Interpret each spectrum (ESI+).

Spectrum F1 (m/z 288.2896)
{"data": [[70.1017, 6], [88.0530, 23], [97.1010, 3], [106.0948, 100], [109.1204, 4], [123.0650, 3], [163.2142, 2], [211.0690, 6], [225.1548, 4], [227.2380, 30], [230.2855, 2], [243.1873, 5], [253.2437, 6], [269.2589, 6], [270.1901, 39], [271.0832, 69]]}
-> Tentative composition C17H38NO2+. Some main peaks are unassigned, so the spectrum may be mixed. tR 440 s.

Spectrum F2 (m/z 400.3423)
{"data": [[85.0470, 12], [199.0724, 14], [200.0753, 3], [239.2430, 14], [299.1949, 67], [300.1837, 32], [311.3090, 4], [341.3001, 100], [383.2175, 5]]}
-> Tentative composition C23H46NO4+. Some main peaks are unassigned, so the spectrum may be mixed. tR 435 s.

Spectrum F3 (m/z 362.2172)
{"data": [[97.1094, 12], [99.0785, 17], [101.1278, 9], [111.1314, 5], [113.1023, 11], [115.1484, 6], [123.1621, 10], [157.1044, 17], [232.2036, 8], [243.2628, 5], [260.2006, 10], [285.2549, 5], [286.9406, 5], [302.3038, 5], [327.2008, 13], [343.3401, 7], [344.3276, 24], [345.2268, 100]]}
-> Composition C17H32NO7+; not identified further. A better scan would help confirm this. Some main peaks are unassigned, so the spectrum may be mixed. tR 445 s.

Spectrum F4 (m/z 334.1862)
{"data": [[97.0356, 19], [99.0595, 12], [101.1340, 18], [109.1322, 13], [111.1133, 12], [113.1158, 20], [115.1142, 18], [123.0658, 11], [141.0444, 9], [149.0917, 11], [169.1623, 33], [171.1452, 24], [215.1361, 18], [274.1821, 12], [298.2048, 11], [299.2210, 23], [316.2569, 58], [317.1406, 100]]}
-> Composition C15H28NO7+; not identified further. A better scan would help confirm this. Some main peaks are unassigned, so the spectrum may be mixed. tR 425 s.

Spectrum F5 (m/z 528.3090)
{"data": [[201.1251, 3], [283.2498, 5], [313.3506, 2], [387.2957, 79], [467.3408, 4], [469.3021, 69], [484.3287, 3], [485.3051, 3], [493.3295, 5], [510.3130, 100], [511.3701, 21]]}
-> Composition C27H47NO7P+; not identified further. A better scan would help confirm this. tR 432 s.

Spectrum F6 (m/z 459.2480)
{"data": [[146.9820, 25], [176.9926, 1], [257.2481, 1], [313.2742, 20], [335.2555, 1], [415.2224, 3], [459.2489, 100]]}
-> Tentatively C=COP(=O)(O)OCC(O)COC(=O)CCCCCCCCCCCCCCC or a related isomer (C21H41O7P, [M+Na]+). Likely class: Glycerophospholipids. tR 450 s.
Peak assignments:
- 459.2489 C21H41NaO7P+ precursor
- 415.2224 C19H37NaO6P+ loss of C2H4O
- 313.2742 C19H37O3+ loss of C2H4NaO4P
- 146.9820 C2H5NaO4P+
Ranked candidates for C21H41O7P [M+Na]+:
- C=COP(=O)(O)OCC(O)COC(=O)CCCCCCCCCCCCCCC 25%
- CCCCCCCCCCCCCCCC(=O)OCC(O)COP1(=O)OCCO1 (in silico) 10%
- not listed 65%

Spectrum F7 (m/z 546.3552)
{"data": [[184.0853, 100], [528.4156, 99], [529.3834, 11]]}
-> Tentative composition C28H53NO7P+. A better scan would help confirm this. Some main peaks are unassigned, so the spectrum may be mixed. tR 429 s.

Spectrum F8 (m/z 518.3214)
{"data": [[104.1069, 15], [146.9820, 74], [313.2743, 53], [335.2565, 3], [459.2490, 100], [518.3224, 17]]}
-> Tentatively the lipid LPC 16:0 (C24H50NO7P, [M+Na]+). tR 443 s.
Peak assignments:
- 518.3224 C24H50NNaO7P+ precursor
- 459.2490 C21H41NaO7P+ loss of C3H9N
- 313.2743 C19H37O3+
- 146.9820 C2H5NaO4P+
- 104.1069 C5H14NO+

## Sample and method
Organism: Homo sapiens
Instrument: LTQ Velos ETD
Sample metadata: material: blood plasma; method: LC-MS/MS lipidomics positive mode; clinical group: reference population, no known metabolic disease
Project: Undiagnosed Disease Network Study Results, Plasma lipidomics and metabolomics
